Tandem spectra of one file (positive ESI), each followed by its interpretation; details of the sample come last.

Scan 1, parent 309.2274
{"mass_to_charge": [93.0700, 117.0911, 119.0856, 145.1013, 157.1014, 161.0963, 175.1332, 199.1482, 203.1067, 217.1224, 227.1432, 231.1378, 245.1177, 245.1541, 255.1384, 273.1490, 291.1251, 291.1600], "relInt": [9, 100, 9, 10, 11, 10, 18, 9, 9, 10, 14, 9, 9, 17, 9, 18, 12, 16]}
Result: Ion formula probably C15H33O6+. Retention 5.5 min.
Annotated peaks: 93.0700 C7H9+; 117.0911 C6H13O2+; 119.0856 C9H11+; 145.1013 C11H13+; 157.1014 C12H13+; 161.0963 C11H13O+; 175.1332 C9H19O3+
Candidates for C15H32O6 [M+H]+, with the chance of each: PPG (5), CC(O)COC(C)COC(C)COC(C)COC(C)CO: 0.18; CC(O)COC(C)COCC(C)OCC(C)OCC(C)O: 0.05; CC(O)COCC(C)OC(C)COCC(C)OC(C)CO: 0.04; none of these: 0.73

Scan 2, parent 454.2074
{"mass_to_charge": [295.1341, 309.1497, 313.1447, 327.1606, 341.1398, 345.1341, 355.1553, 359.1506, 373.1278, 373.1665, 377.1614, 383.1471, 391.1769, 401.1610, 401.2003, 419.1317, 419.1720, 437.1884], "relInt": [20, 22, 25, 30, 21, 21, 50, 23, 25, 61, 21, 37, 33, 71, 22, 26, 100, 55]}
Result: C22H32NO9+; most likely C22H28O9 as [M+NH4]+. No structure assigned. Retention 5.5 min.

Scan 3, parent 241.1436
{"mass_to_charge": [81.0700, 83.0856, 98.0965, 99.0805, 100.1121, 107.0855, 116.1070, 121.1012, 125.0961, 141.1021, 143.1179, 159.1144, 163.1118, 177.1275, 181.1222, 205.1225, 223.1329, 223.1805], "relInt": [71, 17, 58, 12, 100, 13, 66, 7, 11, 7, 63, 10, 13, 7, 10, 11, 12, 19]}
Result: Composition C13H21O4+; not identified further. This scan alone may not settle the call. Retention 5.5 min.

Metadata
Source given for the study: environmental samples
Instrument: Q Exactive
Study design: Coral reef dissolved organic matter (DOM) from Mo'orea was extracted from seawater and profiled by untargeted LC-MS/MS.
Setting: coral reef, Mo'orea
Material: seawater DOM (PPL extract)
Method: Q Exactive LC-MS/MS, PPL extract
Study: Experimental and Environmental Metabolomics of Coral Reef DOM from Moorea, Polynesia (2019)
